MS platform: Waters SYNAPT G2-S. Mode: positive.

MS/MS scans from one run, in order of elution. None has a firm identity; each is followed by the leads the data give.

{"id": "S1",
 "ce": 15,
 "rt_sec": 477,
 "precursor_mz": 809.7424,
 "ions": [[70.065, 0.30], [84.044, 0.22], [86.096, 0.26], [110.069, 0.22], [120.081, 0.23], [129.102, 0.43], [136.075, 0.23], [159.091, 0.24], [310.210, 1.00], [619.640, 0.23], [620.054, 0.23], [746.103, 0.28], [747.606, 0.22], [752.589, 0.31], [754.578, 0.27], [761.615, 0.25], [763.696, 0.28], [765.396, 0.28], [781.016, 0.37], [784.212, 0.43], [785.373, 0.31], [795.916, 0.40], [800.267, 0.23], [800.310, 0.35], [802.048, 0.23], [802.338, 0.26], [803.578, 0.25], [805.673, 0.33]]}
Not annotated. The spectrum may be mixed.

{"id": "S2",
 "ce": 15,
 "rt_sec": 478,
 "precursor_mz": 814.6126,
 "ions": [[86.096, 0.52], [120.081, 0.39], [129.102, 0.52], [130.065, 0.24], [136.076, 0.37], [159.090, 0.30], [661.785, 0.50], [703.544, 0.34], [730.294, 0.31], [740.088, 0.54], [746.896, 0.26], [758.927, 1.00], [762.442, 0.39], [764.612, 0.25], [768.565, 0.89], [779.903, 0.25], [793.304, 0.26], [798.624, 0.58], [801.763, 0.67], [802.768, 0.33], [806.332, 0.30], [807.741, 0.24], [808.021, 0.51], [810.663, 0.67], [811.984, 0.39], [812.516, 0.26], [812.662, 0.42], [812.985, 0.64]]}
Neutral losses: C2H6O to 768.565. The spectrum may be mixed.

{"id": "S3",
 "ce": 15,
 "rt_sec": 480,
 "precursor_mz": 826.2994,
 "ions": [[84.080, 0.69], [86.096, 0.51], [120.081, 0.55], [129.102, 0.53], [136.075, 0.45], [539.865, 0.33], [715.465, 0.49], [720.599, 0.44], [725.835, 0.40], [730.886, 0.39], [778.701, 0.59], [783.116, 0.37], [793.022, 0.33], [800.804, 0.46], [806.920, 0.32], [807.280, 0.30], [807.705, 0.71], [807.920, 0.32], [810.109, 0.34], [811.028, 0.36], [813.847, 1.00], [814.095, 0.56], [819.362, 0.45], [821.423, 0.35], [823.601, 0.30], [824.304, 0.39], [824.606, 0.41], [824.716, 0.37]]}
No confident match or formula. The spectrum may be mixed.
